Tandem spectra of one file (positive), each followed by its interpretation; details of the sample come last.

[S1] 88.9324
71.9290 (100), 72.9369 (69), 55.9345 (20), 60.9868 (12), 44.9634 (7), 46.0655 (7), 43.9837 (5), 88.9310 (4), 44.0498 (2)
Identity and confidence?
Likely inorganic or metal-containing ion.

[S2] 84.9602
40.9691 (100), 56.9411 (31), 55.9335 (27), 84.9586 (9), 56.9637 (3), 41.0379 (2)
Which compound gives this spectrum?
Likely inorganic or metal-containing ion.

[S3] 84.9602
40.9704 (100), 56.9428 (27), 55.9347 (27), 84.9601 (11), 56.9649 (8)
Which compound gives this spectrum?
Likely inorganic or metal-containing ion.

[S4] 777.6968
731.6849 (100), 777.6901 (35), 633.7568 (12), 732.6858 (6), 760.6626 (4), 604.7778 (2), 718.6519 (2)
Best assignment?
The ion is C47H94NaO6+.

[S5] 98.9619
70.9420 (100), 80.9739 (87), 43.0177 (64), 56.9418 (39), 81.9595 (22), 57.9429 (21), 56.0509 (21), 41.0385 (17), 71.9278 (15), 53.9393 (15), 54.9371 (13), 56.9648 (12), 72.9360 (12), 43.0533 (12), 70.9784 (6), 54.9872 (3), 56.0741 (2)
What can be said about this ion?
Likely inorganic or metal-containing ion.

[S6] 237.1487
195.1373 (100, C12H19O2+), 135.0798 (62, C9H11O+), 237.1482 (29, C14H21O3+ precursor), 55.0549 (23, C4H7+), 113.0593 (17, C6H9O2+), 97.0646 (15, C6H9O+), 43.0549 (14, C3H7+), 43.0180 (14, C2H3O+), 95.0853 (13, C7H11+), 109.0647 (12, C7H9O+), 149.1299 (11), 81.0690 (10, C6H9+), 125.0596 (10, C7H9O2+), 209.1464 (8), 135.1134 (8), 91.0522 (7), 117.0693 (7, C9H9+), 69.0694 (7, C5H9+), 57.0693 (6, C4H9+), 111.0429 (6), 71.0846 (6, C5H11+), 109.1000 (6), 153.0875 (5), 145.0992 (5), 192.1479 (5), 219.1738 (5), 193.1610 (5), 129.0687 (4)
Annotation?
Tentative composition C14H21O3+.

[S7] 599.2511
599.2480 (100, C33H35N4O7+ precursor), 581.2377 (42, C33H33N4O6+), 313.1176 (12, C17H17N2O4+), 297.1227 (10, C17H17N2O3+), 582.2408 (9), 285.1203 (4), 299.1396 (3, C17H19N2O3+), 555.2579 (1), 379.1586 (1), 287.0989 (1), 449.1978 (1), 253.0983 (1), 342.2760 (1), 435.1791 (1), 464.1823 (1), 195.0901 (1), 489.2193 (1), 553.2420 (1), 459.1707 (1), 269.1245 (1)
What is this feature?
Likely formula C33H34N4O7 ([M+H]+, ion C33H35N4O7+). Likely class: Tetrapyrroles and derivatives.

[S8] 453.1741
217.0307 (100, C6H10NaO7+), 199.0211 (55, C6H8NaO6+), 277.1414 (54, C14H22NaO4+), 259.1306 (30, C14H20NaO3+), 453.1734 (11, C20H30NaO10+ precursor), 181.0096 (10, C6H6NaO5+), 215.1399 (8, C13H20NaO+), 237.1477 (7, C14H21O3+), 225.1842 (6, C14H25O2+), 435.1626 (5, C20H28NaO9+), 412.1499 (5), 109.1004 (5, C8H13+), 135.0443 (4, C8H7O2+), 174.9842 (4, C3H4NaO7+), 393.7999 (4), 247.1113 (3), 177.0860 (3), 124.9662 (3), 378.1912 (3), 93.0724 (3), 355.1919 (3), 233.1524 (3), 330.2071 (3), 265.0303 (3), 319.1629 (3), 336.0648 (3), 253.1973 (3), 399.1301 (2)
What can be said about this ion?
The ion is C20H30NaO10+. A better scan would help confirm this.

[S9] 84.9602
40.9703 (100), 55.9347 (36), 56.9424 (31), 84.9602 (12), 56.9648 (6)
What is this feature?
Likely inorganic or metal-containing ion.

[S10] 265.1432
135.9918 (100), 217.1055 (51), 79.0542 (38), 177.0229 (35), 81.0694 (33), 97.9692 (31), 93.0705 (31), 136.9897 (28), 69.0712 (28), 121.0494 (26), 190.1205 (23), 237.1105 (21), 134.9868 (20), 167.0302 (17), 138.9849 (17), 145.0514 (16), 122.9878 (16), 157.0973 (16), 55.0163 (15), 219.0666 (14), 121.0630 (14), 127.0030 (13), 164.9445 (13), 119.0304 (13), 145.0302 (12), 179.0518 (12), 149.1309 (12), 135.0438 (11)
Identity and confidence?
Losses from the precursor: C2H4 to 237.1105. By mass alone: 157.0973 C7H13N2O2+, 127.0030 C5H3O4+, 121.0494 C4H9O4+, 81.0694 C6H9+, 79.0542 C6H7+. No formula scored well. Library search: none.

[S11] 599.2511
599.2489 (100, C33H35N4O7+ precursor), 581.2369 (44, C33H33N4O6+), 297.1234 (11, C17H17N2O3+), 313.1183 (9, C17H17N2O4+), 582.2397 (8), 464.1820 (4, C25H26N3O6+), 299.1374 (4), 285.1214 (3), 314.1230 (2), 423.2744 (2), 219.1709 (1), 465.1866 (1), 480.1506 (1), 283.1052 (1), 269.1290 (1), 553.2495 (1), 280.8682 (1), 316.1338 (1), 402.1749 (1), 464.2196 (1), 279.1149 (1), 355.1630 (1), 87.1010 (1)
Identity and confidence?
Likely formula C33H34N4O7 ([M+H]+, ion C33H35N4O7+). Likely class: Tetrapyrroles and derivatives.

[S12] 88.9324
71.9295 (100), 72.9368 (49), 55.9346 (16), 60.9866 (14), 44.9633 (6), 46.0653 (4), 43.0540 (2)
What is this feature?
Likely inorganic or metal-containing ion.

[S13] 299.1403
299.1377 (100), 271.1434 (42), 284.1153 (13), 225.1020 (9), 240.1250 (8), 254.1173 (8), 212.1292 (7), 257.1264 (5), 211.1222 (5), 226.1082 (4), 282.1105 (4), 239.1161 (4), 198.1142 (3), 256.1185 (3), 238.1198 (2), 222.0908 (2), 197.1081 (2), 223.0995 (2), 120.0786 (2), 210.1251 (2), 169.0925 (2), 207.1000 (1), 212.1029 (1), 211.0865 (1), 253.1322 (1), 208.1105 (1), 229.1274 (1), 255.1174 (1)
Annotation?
Losses from the precursor: CO to 271.1434, CH3NO to 254.1173. Formula candidates: C17H19N2O3+ (56% of fragment height). If right, neutral C17H18N2O3, [M+H]+. Under C17H19N2O3+: fragments: 271.1434 C16H19N2O2+, 254.1173 C16H16NO2+, 225.1020 C14H13N2O+, 222.0908 C15H12NO+, 211.1222 C14H15N2+. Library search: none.

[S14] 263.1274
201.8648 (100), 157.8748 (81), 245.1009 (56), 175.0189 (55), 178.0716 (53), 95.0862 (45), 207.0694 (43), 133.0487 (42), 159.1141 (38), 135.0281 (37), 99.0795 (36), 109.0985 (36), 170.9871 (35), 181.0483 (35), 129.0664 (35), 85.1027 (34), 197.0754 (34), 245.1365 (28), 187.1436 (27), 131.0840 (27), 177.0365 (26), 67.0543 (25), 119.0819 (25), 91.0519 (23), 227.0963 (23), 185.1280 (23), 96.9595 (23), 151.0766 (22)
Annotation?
Losses from the precursor: C5H8O4 to 131.0840. By mass alone: 119.0819 C4H11N2O2+, 67.0543 C5H7+. No formula scored well. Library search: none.

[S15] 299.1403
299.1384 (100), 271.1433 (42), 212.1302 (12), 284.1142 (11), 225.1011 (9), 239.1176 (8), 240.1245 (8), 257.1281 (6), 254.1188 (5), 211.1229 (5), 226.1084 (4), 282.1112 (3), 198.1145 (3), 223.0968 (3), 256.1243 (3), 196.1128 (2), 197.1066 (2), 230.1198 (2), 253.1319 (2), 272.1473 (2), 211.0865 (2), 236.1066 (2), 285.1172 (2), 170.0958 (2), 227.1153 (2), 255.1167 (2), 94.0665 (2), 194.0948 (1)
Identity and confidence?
Losses from the precursor: CO to 271.1433, C2H2O to 257.1281, CH3NO to 254.1188, C2H4O2 to 239.1176. Formula candidates: C17H19N2O3+ (59% of fragment height). If right, neutral C17H18N2O3, [M+H]+. Under C17H19N2O3+: main product ions: 282.1112 C17H16NO3+, 271.1433 C16H19N2O2+, 257.1281 C15H17N2O2+, 239.1176 C15H15N2O+, 236.1066 C16H14NO+, 225.1011 C14H13N2O+, 211.1229 C14H15N2+, 211.0865 C13H11N2O+, 197.1066 C13H13N2+, 196.1128 C14H14N+. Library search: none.

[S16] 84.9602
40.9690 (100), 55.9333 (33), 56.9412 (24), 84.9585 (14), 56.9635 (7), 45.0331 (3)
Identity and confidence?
Likely inorganic or metal-containing ion.

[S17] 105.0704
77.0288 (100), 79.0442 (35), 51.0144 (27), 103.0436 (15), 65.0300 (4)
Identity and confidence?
Tentative composition C8H9+. The call may need more than this one scan. Some main peaks are unassigned, so the spectrum may be mixed.

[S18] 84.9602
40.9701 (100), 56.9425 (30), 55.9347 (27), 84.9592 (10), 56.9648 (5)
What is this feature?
Likely inorganic or metal-containing ion.

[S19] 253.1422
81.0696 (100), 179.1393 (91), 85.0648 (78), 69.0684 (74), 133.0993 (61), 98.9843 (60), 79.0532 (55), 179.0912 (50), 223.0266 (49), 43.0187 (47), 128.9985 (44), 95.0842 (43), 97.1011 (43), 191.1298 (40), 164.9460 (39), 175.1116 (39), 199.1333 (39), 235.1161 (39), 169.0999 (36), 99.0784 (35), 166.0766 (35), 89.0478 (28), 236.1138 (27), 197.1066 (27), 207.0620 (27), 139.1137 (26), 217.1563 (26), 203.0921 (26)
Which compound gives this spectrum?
Tentative composition C12H22NaO4+. The call may need more than this one scan.

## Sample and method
Species: Homo sapiens
Mass spectrometer: 6545 Q-TOF LC/MS
Dose: 50 uL injection
Title: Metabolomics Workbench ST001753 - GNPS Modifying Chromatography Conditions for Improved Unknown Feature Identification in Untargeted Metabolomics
